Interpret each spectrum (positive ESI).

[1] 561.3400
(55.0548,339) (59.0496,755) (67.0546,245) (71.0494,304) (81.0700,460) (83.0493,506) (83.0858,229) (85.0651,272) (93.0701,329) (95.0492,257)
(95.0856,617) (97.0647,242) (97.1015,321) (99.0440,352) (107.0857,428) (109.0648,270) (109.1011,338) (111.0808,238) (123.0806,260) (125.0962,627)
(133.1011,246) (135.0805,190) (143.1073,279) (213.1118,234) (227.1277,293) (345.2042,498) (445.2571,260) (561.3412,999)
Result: Best ion formula, uncertain: C30H50NaO8+. This spectrum alone may not be enough to confirm it. Elutes at 223 s.
Fragment ions: 561.3412: C30H50NaO8+ precursor; 445.2571: C24H38NaO6+; 227.1277: C12H19O4+; 143.1073: C8H15O2+; 135.0805: C9H11O+; 133.1011: C10H13+; 125.0962: C8H13O+; 111.0808: C7H11O+; 109.1011: C8H13+; 109.0648: C7H9O+; 107.0857: C8H11+; 99.0440: C5H7O2+; 97.1015: C7H13+; 97.0647: C6H9O+; 95.0856: C7H11+; 95.0492: C6H7O+; 93.0701: C7H9+; 85.0651: C5H9O+; 83.0858: C6H11+; 83.0493: C5H7O+; 81.0700: C6H9+; 71.0494: C4H7O+; 67.0546: C5H7+; 59.0496: C3H7O+; 55.0548: C4H7+

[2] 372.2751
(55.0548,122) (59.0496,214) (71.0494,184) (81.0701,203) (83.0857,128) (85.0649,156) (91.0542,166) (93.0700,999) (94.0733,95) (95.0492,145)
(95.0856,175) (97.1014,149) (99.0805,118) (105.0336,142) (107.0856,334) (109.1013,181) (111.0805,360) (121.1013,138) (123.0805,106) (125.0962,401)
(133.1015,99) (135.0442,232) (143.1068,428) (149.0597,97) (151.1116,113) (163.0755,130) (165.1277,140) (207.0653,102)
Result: Best ion formula, uncertain: C20H38NO5+. A better scan would help confirm this. Elutes at 224 s.
Fragment ions: 165.1277: C11H17O+; 163.0755: C10H11O2+; 151.1116: C10H15O+; 149.0597: C9H9O2+; 143.1068: C8H15O2+; 135.0442: C8H7O2+; 133.1015: C10H13+; 125.0962: C8H13O+; 121.1013: C9H13+; 111.0805: C7H11O+; 109.1013: C8H13+; 107.0856: C8H11+; 105.0336: C7H5O+; 99.0805: C6H11O+; 97.1014: C7H13+; 95.0856: C7H11+; 95.0492: C6H7O+; 93.0700: C7H9+; 91.0542: C7H7+; 85.0649: C5H9O+; 83.0857: C6H11+; 81.0701: C6H9+; 71.0494: C4H7O+; 59.0496: C3H7O+; 55.0548: C4H7+

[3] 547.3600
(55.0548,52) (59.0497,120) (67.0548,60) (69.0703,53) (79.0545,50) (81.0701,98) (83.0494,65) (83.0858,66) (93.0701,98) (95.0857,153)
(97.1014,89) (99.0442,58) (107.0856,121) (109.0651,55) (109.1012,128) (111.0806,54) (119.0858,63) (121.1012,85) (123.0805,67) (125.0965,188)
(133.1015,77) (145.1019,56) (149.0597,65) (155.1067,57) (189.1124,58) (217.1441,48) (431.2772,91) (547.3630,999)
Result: Best ion formula, uncertain: C32H51O7+. This ion alone may not settle the call. Elutes at 226 s.
Fragment ions: 547.3630: C32H51O7+ precursor; 431.2772: C26H39O5+; 217.1441: C11H21O4+; 189.1124: C9H17O4+; 155.1067: C9H15O2+; 149.0597: C9H9O2+; 145.1019: C11H13+; 133.1015: C10H13+; 125.0965: C8H13O+; 121.1012: C9H13+; 119.0858: C9H11+; 111.0806: C7H11O+; 109.1012: C8H13+; 109.0651: C7H9O+; 107.0856: C8H11+; 99.0442: C5H7O2+; 97.1014: C7H13+; 95.0857: C7H11+; 93.0701: C7H9+; 83.0858: C6H11+; 83.0494: C5H7O+; 81.0701: C6H9+; 79.0545: C6H7+; 69.0703: C5H9+; 67.0548: C5H7+; 59.0497: C3H7O+; 55.0548: C4H7+

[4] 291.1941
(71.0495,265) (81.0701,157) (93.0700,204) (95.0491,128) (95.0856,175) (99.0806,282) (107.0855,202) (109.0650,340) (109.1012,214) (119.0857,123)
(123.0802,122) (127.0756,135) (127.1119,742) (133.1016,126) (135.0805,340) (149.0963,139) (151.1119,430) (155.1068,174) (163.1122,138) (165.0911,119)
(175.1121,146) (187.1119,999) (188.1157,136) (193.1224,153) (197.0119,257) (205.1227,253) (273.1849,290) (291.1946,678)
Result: Tentatively the lipid FA 18:4;O2 (C18H28O4, [M+H-H2O]+). Elutes at 227 s.
Fragment ions: 291.1946: C18H27O3+ precursor; 273.1849: C18H25O2+; 205.1227: C13H17O2+; 193.1224: C12H17O2+; 187.1119: C13H15O+; 175.1121: C12H15O+; 165.0911: C10H13O2+; 163.1122: C11H15O+; 155.1068: C9H15O2+; 151.1119: C10H15O+; 149.0963: C10H13O+; 135.0805: C9H11O+; 133.1016: C10H13+; 127.1119: C8H15O+; 127.0756: C7H11O2+; 119.0857: C9H11+; 109.1012: C8H13+; 109.0650: C7H9O+; 107.0855: C8H11+; 99.0806: C6H11O+; 95.0856: C7H11+; 95.0491: C6H7O+; 93.0700: C7H9+; 81.0701: C6H9+; 71.0495: C4H7O+

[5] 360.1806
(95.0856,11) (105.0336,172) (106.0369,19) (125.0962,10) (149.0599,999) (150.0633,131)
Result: Best ion formula, uncertain: C20H26NO5+. Elutes at 227 s.
Fragment ions: 149.0599: C9H9O2+; 105.0336: C7H5O+

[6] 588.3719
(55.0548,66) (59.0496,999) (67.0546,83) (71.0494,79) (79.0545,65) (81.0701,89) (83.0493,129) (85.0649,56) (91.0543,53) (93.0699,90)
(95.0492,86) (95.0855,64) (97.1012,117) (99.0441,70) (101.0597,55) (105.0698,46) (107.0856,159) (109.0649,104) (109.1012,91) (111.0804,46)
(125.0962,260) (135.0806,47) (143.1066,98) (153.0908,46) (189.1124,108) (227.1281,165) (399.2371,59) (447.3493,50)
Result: Ion C30H54NO10+, likely [M+NH4]+ of C30H50O10; structure open. Elutes at 231 s.
Fragment ions: 447.3493: C28H47O4+; 399.2371: C21H35O7+; 227.1281: C12H19O4+; 189.1124: C9H17O4+; 153.0908: C9H13O2+; 143.1066: C8H15O2+; 135.0806: C9H11O+; 125.0962: C8H13O+; 111.0804: C7H11O+; 109.1012: C8H13+; 109.0649: C7H9O+; 107.0856: C8H11+; 105.0698: C8H9+; 101.0597: C5H9O2+; 99.0441: C5H7O2+; 97.1012: C7H13+; 95.0855: C7H11+; 95.0492: C6H7O+; 93.0699: C7H9+; 91.0543: C7H7+; 85.0649: C5H9O+; 83.0493: C5H7O+; 81.0701: C6H9+; 79.0545: C6H7+; 71.0494: C4H7O+; 67.0546: C5H7+; 59.0496: C3H7O+; 55.0548: C4H7+

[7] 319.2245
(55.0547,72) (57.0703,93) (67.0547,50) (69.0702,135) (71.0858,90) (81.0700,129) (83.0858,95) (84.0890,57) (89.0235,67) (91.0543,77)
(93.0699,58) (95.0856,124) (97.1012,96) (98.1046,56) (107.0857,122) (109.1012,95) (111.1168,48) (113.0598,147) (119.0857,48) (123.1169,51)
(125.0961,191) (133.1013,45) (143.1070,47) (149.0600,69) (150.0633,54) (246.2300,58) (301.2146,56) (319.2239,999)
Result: Composition C20H31O3+; not identified further. A better scan would help confirm this. Elutes at 232 s.
Fragment ions: 319.2239: C20H31O3+ precursor; 301.2146: C20H29O2+; 149.0600: C9H9O2+; 143.1070: C8H15O2+; 133.1013: C10H13+; 125.0961: C8H13O+; 123.1169: C9H15+; 119.0857: C9H11+; 113.0598: C6H9O2+; 111.1168: C8H15+; 109.1012: C8H13+; 107.0857: C8H11+; 97.1012: C7H13+; 95.0856: C7H11+; 93.0699: C7H9+; 91.0543: C7H7+; 89.0235: C3H5O3+; 83.0858: C6H11+; 81.0700: C6H9+; 71.0858: C5H11+; 69.0702: C5H9+; 67.0547: C5H7+; 57.0703: C4H9+; 55.0547: C4H7+

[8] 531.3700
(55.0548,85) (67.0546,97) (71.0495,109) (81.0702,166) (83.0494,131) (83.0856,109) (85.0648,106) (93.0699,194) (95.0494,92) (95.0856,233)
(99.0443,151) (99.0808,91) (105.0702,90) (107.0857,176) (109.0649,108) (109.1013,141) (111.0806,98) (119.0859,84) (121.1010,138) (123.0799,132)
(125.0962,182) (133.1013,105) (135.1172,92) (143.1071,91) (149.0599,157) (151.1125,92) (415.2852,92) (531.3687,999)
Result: Best ion formula, uncertain: C32H51O6+. Elutes at 232 s.
Fragment ions: 531.3687: C32H51O6+ precursor; 415.2852: C26H39O4+; 151.1125: C10H15O+; 149.0599: C9H9O2+; 143.1071: C8H15O2+; 135.1172: C10H15+; 133.1013: C10H13+; 125.0962: C8H13O+; 121.1010: C9H13+; 119.0859: C9H11+; 111.0806: C7H11O+; 109.1013: C8H13+; 109.0649: C7H9O+; 107.0857: C8H11+; 105.0702: C8H9+; 99.0808: C6H11O+; 99.0443: C5H7O2+; 95.0856: C7H11+; 95.0494: C6H7O+; 93.0699: C7H9+; 85.0648: C5H9O+; 83.0856: C6H11+; 83.0494: C5H7O+; 81.0702: C6H9+; 71.0495: C4H7O+; 67.0546: C5H7+; 55.0548: C4H7+

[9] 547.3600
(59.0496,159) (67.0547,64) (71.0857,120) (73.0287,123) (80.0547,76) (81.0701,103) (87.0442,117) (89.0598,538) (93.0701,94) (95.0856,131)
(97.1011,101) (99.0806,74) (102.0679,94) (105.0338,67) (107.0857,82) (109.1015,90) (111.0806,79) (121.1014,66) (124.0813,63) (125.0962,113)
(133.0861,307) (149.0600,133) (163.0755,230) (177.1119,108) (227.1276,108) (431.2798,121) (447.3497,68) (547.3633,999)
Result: Best ion formula, uncertain: C32H51O7+. This ion alone may not settle the call. Elutes at 236 s.
Fragment ions: 547.3633: C32H51O7+ precursor; 447.3497: C28H47O4+; 431.2798: C26H39O5+; 227.1276: C12H19O4+; 163.0755: C10H11O2+; 149.0600: C9H9O2+; 125.0962: C8H13O+; 121.1014: C9H13+; 111.0806: C7H11O+; 109.1015: C8H13+; 107.0857: C8H11+; 105.0338: C7H5O+; 99.0806: C6H11O+; 97.1011: C7H13+; 95.0856: C7H11+; 93.0701: C7H9+; 87.0442: C4H7O2+; 81.0701: C6H9+; 73.0287: C3H5O2+; 71.0857: C5H11+; 67.0547: C5H7+; 59.0496: C3H7O+

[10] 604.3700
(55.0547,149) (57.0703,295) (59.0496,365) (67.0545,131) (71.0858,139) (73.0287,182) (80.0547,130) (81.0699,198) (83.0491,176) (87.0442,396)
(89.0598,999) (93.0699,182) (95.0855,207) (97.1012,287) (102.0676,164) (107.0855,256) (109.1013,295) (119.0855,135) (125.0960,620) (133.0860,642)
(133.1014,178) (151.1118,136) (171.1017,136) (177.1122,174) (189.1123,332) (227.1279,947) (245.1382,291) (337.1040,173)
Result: Ion C30H54NO11+, likely [M+NH4]+ of C30H50O11; structure open. A better scan would help confirm this. Elutes at 243 s.
Fragment ions: 245.1382: C12H21O5+; 227.1279: C12H19O4+; 189.1123: C9H17O4+; 177.1122: C8H17O4+; 171.1017: C9H15O3+; 151.1118: C10H15O+; 133.1014: C10H13+; 133.0860: C6H13O3+; 125.0960: C8H13O+; 119.0855: C9H11+; 109.1013: C8H13+; 107.0855: C8H11+; 97.1012: C7H13+; 95.0855: C7H11+; 93.0699: C7H9+; 89.0598: C4H9O2+; 87.0442: C4H7O2+; 83.0491: C5H7O+; 81.0699: C6H9+; 73.0287: C3H5O2+; 71.0858: C5H11+; 67.0545: C5H7+; 59.0496: C3H7O+; 57.0703: C4H9+; 55.0547: C4H7+

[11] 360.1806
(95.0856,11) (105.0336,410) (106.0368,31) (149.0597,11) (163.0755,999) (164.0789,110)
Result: [M+NH4]+ of C20H22O5; best candidate, uncertain: Di(propylene glycol) dibenzoate, CC(COCC(C)OC(=O)c1ccccc1)OC(=O)c1ccccc1. Likely class: Benzene and substituted derivatives. Elutes at 249 s.
Possible structures for C20H22O5 [M+NH4]+ (probability): Di(propylene glycol) dibenzoate, CC(COCC(C)OC(=O)c1ccccc1)OC(=O)c1ccccc1 (0.63); 2-(2-benzoyloxypropoxy)propyl benzoate, CC(COC(=O)c1ccccc1)OCC(C)OC(=O)c1ccccc1 (0.14); 2-(1-benzoyloxypropan-2-yloxy)propyl benzoate, CC(COC(=O)c1ccccc1)OC(C)COC(=O)c1ccccc1 (0.06); 3-(3-benzoyloxypropoxy)propyl benzoate, O=C(OCCCOCCCOC(=O)c1ccccc1)c1ccccc1 (0.04); other (0.13)
Fragment ions: 163.0755: C10H11O2+; 105.0336: C7H5O+

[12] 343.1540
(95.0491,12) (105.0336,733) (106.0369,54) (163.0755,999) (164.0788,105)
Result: [M+H]+ of C20H22O5; best candidate, uncertain: Di(propylene glycol) dibenzoate, CC(COCC(C)OC(=O)c1ccccc1)OC(=O)c1ccccc1. Likely class: Benzene and substituted derivatives. Elutes at 257 s.
Possible structures for C20H22O5 [M+H]+ (probability): Di(propylene glycol) dibenzoate, CC(COCC(C)OC(=O)c1ccccc1)OC(=O)c1ccccc1 (0.61); 2-(2-benzoyloxypropoxy)propyl benzoate, CC(COC(=O)c1ccccc1)OCC(C)OC(=O)c1ccccc1 (0.11); 3-(3-benzoyloxypropoxy)propyl benzoate, O=C(OCCCOCCCOC(=O)c1ccccc1)c1ccccc1 (0.10); 2-(1-benzoyloxypropan-2-yloxy)propyl benzoate, CC(COC(=O)c1ccccc1)OC(C)COC(=O)c1ccccc1 (0.09); other (0.09)
Fragment ions: 163.0755: C10H11O2+; 105.0336: C7H5O+

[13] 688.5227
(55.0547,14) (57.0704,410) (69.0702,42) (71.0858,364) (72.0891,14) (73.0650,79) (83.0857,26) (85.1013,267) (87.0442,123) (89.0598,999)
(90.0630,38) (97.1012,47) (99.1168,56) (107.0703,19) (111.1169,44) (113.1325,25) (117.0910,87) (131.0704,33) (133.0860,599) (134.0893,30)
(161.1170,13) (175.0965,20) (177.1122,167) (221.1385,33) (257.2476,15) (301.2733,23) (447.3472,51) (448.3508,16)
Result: [M+NH4]+ of C34H70O12; a weak lead is CCCCCCCCCCCCOCCOCCOCCOCCOCCOCCOCCOCCOCCOCCOCCO or something close to it. Likely class: Organooxygen compounds. Elutes at 260 s.
Possible structures for C34H70O12 [M+NH4]+ (probability): CCCCCCCCCCCCOCCOCCOCCOCCOCCOCCOCCOCCOCCOCCOCCO (0.57); other (0.43)
Fragment ions: 177.1122: C8H17O4+; 133.0860: C6H13O3+; 117.0910: C6H13O2+; 111.1169: C8H15+; 99.1168: C7H15+; 97.1012: C7H13+; 89.0598: C4H9O2+; 87.0442: C4H7O2+; 85.1013: C6H13+; 73.0650: C4H9O+; 71.0858: C5H11+; 69.0702: C5H9+; 57.0704: C4H9+

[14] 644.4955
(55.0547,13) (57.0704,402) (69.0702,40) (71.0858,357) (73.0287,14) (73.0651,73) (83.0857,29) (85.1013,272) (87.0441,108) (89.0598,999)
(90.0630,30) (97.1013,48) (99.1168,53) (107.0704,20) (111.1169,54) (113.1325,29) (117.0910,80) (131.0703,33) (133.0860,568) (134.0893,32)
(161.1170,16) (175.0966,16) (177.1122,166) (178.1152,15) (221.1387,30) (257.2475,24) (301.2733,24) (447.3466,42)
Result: [M+NH4]+ of C32H66O11; a weak lead is CCCCCCCCCCCCOCCOCCOCCOCCOCCOCCOCCOCCOCCOCCO or something close to it. Likely class: Organooxygen compounds. Elutes at 261 s.
Possible structures for C32H66O11 [M+NH4]+ (probability): CCCCCCCCCCCCOCCOCCOCCOCCOCCOCCOCCOCCOCCOCCO (0.54); other (0.46)
Fragment ions: 177.1122: C8H17O4+; 133.0860: C6H13O3+; 117.0910: C6H13O2+; 111.1169: C8H15+; 99.1168: C7H15+; 97.1013: C7H13+; 89.0598: C4H9O2+; 87.0441: C4H7O2+; 85.1013: C6H13+; 73.0651: C4H9O+; 71.0858: C5H11+; 57.0704: C4H9+

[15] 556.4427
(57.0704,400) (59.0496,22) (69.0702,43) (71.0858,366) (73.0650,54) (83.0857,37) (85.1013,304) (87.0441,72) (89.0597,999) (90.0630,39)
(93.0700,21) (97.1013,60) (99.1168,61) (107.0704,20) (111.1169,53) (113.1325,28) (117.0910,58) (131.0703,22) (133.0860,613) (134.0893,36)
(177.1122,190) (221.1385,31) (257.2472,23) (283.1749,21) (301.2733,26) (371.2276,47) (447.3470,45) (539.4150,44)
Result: [M+NH4]+ of C28H58O9; probably Octaethylene glycol monododecyl ether, CCCCCCCCCCCCOCCOCCOCCOCCOCCOCCOCCOCCO or a near isomer. Likely class: Organooxygen compounds. Elutes at 261 s.
Possible structures for C28H58O9 [M+NH4]+ (probability): Octaethylene glycol monododecyl ether, CCCCCCCCCCCCOCCOCCOCCOCCOCCOCCOCCOCCO (0.74); other (0.26)
Fragment ions: 539.4150: C28H59O9+; 371.2276: C16H35O9+; 177.1122: C8H17O4+; 133.0860: C6H13O3+; 117.0910: C6H13O2+; 111.1169: C8H15+; 99.1168: C7H15+; 97.1013: C7H13+; 89.0597: C4H9O2+; 87.0441: C4H7O2+; 85.1013: C6H13+; 73.0650: C4H9O+; 71.0858: C5H11+; 69.0702: C5H9+; 57.0704: C4H9+

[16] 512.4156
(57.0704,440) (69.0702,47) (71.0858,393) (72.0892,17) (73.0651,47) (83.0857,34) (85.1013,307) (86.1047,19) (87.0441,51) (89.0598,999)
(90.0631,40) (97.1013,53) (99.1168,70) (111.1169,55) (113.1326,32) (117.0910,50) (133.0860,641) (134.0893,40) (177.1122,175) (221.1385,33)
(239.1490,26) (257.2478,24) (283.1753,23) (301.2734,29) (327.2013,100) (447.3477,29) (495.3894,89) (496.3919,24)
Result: [M+NH4]+ of C26H54O8; a weak lead is Dodecylheptaglycol, CCCCCCCCCCCCOCCOCCOCCOCCOCCOCCOCCO or something close to it. Likely class: Organooxygen compounds. Elutes at 262 s.
Possible structures for C26H54O8 [M+NH4]+ (probability): Dodecylheptaglycol, CCCCCCCCCCCCOCCOCCOCCOCCOCCOCCOCCO (0.54); other (0.46)
Fragment ions: 495.3894: C26H55O8+; 327.2013: C14H31O8+; 177.1122: C8H17O4+; 133.0860: C6H13O3+; 117.0910: C6H13O2+; 111.1169: C8H15+; 99.1168: C7H15+; 97.1013: C7H13+; 89.0598: C4H9O2+; 87.0441: C4H7O2+; 85.1013: C6H13+; 73.0651: C4H9O+; 71.0858: C5H11+; 69.0702: C5H9+; 57.0704: C4H9+

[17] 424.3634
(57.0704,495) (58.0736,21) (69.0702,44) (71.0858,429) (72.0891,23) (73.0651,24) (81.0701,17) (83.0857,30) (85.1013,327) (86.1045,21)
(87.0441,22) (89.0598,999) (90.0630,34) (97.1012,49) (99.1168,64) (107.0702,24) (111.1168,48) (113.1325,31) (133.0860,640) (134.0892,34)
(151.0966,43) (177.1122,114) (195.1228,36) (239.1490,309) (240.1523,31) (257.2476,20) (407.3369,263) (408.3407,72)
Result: [M+NH4]+ of C22H46O6; a weak lead is Laureth-5, CCCCCCCCCCCCOCCOCCOCCOCCOCCO or something close to it. Likely class: Organooxygen compounds. Elutes at 264 s.
Possible structures for C22H46O6 [M+NH4]+ (probability): Laureth-5, CCCCCCCCCCCCOCCOCCOCCOCCOCCO (0.69); CCCCCC(C)CCCCCOCCOCCOCCOCCOCCO (0.07); CCCCCCCCC(C)CCOCCOCCOCCOCCOCCO (0.06); CCCCCCC(C)CCCCOCCOCCOCCOCCOCCO (0.03); other (0.15)
Fragment ions: 407.3369: C22H47O6+; 239.1490: C10H23O6+; 151.0966: C6H15O4+; 111.1168: C8H15+; 99.1168: C7H15+; 97.1012: C7H13+; 85.1013: C6H13+; 71.0858: C5H11+; 69.0702: C5H9+; 57.0704: C4H9+

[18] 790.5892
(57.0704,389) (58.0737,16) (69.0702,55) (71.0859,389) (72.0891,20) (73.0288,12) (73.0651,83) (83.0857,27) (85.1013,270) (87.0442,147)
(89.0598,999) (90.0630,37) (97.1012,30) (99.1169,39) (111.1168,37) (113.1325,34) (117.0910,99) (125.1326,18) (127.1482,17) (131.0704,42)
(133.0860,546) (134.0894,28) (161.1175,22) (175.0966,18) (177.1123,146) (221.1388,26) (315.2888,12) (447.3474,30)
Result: Ion C39H84NO14+, likely [M+NH4]+ of C39H80O14; structure open. Likely class: Organooxygen compounds. Elutes at 268 s.
Possible structures for C39H80O14 [M+NH4]+ (probability): CCCCCCCCCCCCCOCCOCCOCCOCCOCCOCCOCCOCCOCCOCCOCCOCCOCCO (0.26); CC(C)CCCCCCCCCCOCCOCCOCCOCCOCCOCCOCCOCCOCCOCCOCCOCCOCCO (0.05); other (0.69)
Fragment ions: 177.1123: C8H17O4+; 133.0860: C6H13O3+; 131.0704: C6H11O3+; 117.0910: C6H13O2+; 89.0598: C4H9O2+; 87.0442: C4H7O2+; 85.1013: C6H13+; 73.0651: C4H9O+; 71.0859: C5H11+; 69.0702: C5H9+; 57.0704: C4H9+

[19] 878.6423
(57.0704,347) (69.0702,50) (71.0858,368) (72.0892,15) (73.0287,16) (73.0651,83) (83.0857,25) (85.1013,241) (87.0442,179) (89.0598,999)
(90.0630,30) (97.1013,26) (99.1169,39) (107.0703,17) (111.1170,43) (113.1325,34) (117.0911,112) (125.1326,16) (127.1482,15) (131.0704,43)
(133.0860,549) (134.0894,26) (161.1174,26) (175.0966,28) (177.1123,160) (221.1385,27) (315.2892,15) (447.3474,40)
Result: [M+NH4]+ of C43H88O16; a weak lead is CCCCCCCCCCCCCOCCOCCOCCOCCOCCOCCOCCOCCOCCOCCOCCOCCOCCOCCOCCO or something close to it. Likely class: Organooxygen compounds. Elutes at 269 s.
Possible structures for C43H88O16 [M+NH4]+ (probability): CCCCCCCCCCCCCOCCOCCOCCOCCOCCOCCOCCOCCOCCOCCOCCOCCOCCOCCOCCO (0.28); CC(C)CCCCCCCCCCOCCOCCOCCOCCOCCOCCOCCOCCOCCOCCOCCOCCOCCOCCOCCO (0.07); other (0.65)
Fragment ions: 447.3474: C28H47O4+; 177.1123: C8H17O4+; 133.0860: C6H13O3+; 131.0704: C6H11O3+; 117.0911: C6H13O2+; 111.1170: C8H15+; 89.0598: C4H9O2+; 87.0442: C4H7O2+; 85.1013: C6H13+; 73.0651: C4H9O+; 71.0858: C5H11+; 69.0702: C5H9+; 57.0704: C4H9+

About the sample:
Organism or sample type: Homo sapiens
Instrument: Q Exactive
Study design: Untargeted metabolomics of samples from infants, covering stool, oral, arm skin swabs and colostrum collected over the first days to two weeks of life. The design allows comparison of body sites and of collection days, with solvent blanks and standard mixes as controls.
This injection: time: day 3; extract: ethanol-water (9:1); material: oral cavity swab; method: C18 reverse phase, positive ESI, Q Exactive
Repository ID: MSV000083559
